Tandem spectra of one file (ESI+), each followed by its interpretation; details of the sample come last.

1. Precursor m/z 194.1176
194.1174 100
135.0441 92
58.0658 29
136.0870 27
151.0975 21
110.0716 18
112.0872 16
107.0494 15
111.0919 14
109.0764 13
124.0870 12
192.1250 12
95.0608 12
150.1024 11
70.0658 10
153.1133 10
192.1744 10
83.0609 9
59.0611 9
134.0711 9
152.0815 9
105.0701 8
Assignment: Ion C11H16NO2+, likely [M+H]+ of C11H15NO2; structure open. RT 5.6 min.

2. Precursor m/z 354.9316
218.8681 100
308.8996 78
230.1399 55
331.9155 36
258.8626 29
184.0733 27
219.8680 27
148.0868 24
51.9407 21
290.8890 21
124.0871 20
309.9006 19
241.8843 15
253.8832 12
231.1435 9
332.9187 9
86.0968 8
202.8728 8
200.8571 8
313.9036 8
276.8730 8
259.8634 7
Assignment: Likely inorganic or metal-containing ion. Estimated probability 0.80. RT 5.6 min.

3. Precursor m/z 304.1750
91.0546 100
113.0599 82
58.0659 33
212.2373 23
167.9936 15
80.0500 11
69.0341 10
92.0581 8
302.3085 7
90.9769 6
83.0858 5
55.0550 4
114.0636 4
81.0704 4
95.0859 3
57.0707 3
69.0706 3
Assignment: Best ion formula, uncertain: C14H26NO6+. A better scan would help confirm this. Estimated probability 0.90. RT 5.6 min.
Assigned peaks: 113.0599: C6H9O2+; 91.0546: C7H7+; 83.0858: C6H11+; 80.0500: C5H6N+; 69.0341: C4H5O+; 58.0659: C3H8N+; 55.0550: C4H7+
Structure candidates for C14H22O6 [M+NH4]+, most likely first: 0.30 C=C(C)C(=O)OCCOCCOCCOC(=O)C(=C)C; 0.70 other

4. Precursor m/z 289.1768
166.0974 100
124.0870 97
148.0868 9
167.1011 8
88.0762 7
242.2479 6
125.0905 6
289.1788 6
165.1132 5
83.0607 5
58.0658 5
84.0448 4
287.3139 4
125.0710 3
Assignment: By mass alone: 166.0974 C8H12N3O+, 148.0868 C8H10N3+, 124.0870 C6H10N3+, 88.0762 C4H10NO+. Tentative formulas, best first: C14H21N6O+ (score 0.29, explains 78%). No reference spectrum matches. RT 5.6 min.

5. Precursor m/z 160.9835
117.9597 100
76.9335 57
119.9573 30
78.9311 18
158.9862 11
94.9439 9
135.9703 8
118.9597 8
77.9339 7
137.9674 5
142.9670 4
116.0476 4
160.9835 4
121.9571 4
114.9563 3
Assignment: Likely inorganic or metal-containing ion. Estimated probability 0.80. RT 5.7 min.

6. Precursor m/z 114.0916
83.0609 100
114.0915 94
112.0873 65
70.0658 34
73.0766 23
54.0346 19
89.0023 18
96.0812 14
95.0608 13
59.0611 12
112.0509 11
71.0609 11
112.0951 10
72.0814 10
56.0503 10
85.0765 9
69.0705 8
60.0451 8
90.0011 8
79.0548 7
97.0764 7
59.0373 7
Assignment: Ion C6H12NO+, likely [M+H]+ of C6H11NO; structure open. Some main peaks are unassigned, so the spectrum may be mixed. RT 5.6 min.

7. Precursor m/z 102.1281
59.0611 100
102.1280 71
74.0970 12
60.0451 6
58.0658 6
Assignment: The ion is C6H16N+. Some main peaks are unassigned, so the spectrum may be mixed. RT 5.6 min.

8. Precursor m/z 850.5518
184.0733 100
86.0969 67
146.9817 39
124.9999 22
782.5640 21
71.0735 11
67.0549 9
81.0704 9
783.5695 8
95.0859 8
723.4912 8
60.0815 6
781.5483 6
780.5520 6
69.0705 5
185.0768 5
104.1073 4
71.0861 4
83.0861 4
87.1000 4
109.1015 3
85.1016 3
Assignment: By mass alone: 95.0859 C7H11+, 86.0969 C5H12N+, 81.0704 C6H9+, 69.0705 C5H9+, 67.0549 C5H7+, 60.0815 C3H10N+. No formula scored well. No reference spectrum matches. RT 5.6 min.

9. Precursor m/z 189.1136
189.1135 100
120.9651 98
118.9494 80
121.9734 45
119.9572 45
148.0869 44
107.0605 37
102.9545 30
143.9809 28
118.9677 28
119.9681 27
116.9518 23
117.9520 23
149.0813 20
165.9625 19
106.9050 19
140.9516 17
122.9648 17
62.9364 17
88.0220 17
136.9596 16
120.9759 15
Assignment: The ion is C10H13N4+. A better scan would help confirm this. Some main peaks are unassigned, so the spectrum may be mixed. RT 5.6 min.

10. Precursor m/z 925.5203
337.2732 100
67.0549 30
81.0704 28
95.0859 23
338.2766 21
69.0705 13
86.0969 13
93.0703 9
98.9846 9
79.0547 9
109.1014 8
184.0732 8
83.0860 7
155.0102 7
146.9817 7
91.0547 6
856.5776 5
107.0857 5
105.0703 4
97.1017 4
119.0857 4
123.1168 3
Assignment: By mass alone: 109.1014 C8H13+, 95.0859 C7H11+, 93.0703 C7H9+, 91.0547 C7H7+, 86.0969 C5H12N+, 83.0860 C6H11+, 81.0704 C6H9+, 79.0547 C6H7+, 69.0705 C5H9+, 67.0549 C5H7+. No formula scored well. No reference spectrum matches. RT 5.7 min.

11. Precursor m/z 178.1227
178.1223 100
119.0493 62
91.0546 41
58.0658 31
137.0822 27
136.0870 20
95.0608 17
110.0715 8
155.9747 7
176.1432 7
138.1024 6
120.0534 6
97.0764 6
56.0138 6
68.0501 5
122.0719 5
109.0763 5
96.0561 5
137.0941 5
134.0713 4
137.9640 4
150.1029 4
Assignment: Ion C11H16NO+, likely [M]+ of C11H16NO; structure open. Estimated probability 0.80. RT 5.6 min.
Assigned peaks: 178.1223: precursor; 119.0493: C8H7O+ loss of C3H9N; 91.0546: C7H7+ loss of C4H9NO; 68.0501: C4H6N+; 58.0658: C3H8N+; 56.0138: C2H2NO+
Structure candidates for C11H16NO [M]+, most likely first: 0.32 trimethyl(phenacyl)azanium, C[N+](C)(C)CC(=O)c1ccccc1; 0.04 (3-formylphenyl)methyl-trimethylazanium, C[N+](C)(C)Cc1cccc(C=O)c1; 0.03 (2-formylphenyl)methyl-trimethylazanium, C[N+](C)(C)Cc1ccccc1C=O; 0.61 other

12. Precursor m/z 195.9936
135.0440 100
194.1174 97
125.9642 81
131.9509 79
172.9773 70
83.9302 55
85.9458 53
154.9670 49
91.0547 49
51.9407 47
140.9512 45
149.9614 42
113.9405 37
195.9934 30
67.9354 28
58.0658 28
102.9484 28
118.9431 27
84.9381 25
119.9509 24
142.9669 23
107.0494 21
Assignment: Likely inorganic or metal-containing ion. Estimated probability 0.80. RT 5.6 min.

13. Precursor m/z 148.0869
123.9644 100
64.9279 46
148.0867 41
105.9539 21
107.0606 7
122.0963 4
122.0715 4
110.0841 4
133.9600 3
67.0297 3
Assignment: Best ion formula, uncertain: C8H10N3+. Some main peaks are unassigned, so the spectrum may be mixed. RT 5.6 min.

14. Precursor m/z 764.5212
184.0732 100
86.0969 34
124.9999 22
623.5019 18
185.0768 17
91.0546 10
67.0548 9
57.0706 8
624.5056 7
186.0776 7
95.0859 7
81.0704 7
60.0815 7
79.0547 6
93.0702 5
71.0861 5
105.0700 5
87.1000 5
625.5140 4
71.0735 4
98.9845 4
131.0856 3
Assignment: Best ion formula, uncertain: C43H75NO8P+. Class: Glycerophospholipids. Estimated probability 0.76. RT 5.5 min.
Assigned peaks: 184.0732: C5H15NO4P+; 124.9999: C2H6O4P+; 105.0700: C8H9+; 95.0859: C7H11+; 93.0702: C7H9+; 91.0546: C7H7+; 86.0969: C5H12N+; 81.0704: C6H9+; 79.0547: C6H7+; 71.0861: C5H11+; 67.0548: C5H7+; 60.0815: C3H10N+; 57.0706: C4H9+

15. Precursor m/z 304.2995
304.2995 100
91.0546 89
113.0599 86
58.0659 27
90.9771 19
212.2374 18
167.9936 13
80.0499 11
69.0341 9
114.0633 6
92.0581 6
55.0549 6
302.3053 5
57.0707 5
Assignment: [M]+ of C21H38N; probably Benzododecinium, CCCCCCCCCCCC[N+](C)(C)Cc1ccccc1 or a near isomer. Class: Benzene and substituted derivatives. Estimated probability 0.79. RT 5.6 min.
Assigned peaks: 304.2995: precursor; 212.2374: C14H30N+ loss of C7H8; 91.0546: C7H7+; 80.0499: C5H6N+; 58.0659: C3H8N+; 57.0707: C4H9+; 55.0549: C4H7+
Structure candidates for C21H38N [M]+, most likely first: 0.79 Benzododecinium, CCCCCCCCCCCC[N+](C)(C)Cc1ccccc1; 0.21 other

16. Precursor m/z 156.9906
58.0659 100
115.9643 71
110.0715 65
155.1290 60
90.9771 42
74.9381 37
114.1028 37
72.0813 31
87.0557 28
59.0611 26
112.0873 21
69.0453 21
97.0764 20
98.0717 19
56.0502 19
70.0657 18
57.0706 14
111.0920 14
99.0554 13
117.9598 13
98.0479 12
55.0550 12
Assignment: No formula scored well. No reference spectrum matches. RT 5.6 min.

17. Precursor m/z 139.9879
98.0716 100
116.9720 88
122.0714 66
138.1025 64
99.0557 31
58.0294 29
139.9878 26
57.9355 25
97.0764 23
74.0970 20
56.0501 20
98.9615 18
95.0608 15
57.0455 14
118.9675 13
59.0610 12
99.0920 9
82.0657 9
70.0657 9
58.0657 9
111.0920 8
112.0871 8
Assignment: Likely inorganic or metal-containing ion. A better scan would help confirm this. Estimated probability 0.78. RT 5.5 min.

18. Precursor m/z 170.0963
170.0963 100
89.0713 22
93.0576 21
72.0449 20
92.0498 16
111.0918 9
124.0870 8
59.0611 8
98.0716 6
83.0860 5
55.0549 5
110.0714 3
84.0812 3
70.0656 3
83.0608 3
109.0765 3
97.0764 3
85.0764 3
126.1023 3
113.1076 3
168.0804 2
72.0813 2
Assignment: The ion is C12H12N+. RT 5.5 min.

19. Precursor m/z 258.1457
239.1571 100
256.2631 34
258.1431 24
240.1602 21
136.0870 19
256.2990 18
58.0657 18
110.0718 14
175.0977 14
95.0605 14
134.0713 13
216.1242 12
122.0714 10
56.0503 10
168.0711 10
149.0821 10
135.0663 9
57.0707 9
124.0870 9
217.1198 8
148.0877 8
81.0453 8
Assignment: Best ion formula, uncertain: C12H16N7+. This ion alone may not settle the call. RT 5.5 min.

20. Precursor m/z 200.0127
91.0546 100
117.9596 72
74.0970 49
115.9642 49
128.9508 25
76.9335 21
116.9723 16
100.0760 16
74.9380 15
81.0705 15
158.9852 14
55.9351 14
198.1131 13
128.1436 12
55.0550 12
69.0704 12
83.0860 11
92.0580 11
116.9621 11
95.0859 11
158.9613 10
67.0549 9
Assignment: Likely inorganic or metal-containing ion. Estimated probability 0.80. RT 5.7 min.

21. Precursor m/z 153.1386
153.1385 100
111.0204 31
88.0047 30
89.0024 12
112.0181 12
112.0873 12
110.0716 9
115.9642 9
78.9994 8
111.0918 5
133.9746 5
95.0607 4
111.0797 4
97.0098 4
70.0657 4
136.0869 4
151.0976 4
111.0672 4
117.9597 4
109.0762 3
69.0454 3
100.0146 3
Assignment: The ion is C9H17N2+. A better scan would help confirm this. RT 5.6 min.

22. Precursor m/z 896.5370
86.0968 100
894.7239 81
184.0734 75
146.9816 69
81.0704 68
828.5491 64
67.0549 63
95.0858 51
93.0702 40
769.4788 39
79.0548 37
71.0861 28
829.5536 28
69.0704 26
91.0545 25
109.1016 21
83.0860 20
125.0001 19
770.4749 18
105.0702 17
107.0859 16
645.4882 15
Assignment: By mass alone: 109.1016 C8H13+, 107.0859 C8H11+, 105.0702 C8H9+, 95.0858 C7H11+, 93.0702 C7H9+, 91.0545 C7H7+, 86.0968 C5H12N+, 83.0860 C6H11+, 81.0704 C6H9+, 79.0548 C6H7+, 71.0861 C5H11+, 69.0704 C5H9+, 67.0549 C5H7+. Possible markers: 91.0545 (benzyl or tropylium). No formula scored well. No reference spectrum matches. RT 5.5 min.

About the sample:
Instrument: Q Exactive
Sample metadata: run type: pooled QC; method: C8 column, positive mode, Q Exactive
Project: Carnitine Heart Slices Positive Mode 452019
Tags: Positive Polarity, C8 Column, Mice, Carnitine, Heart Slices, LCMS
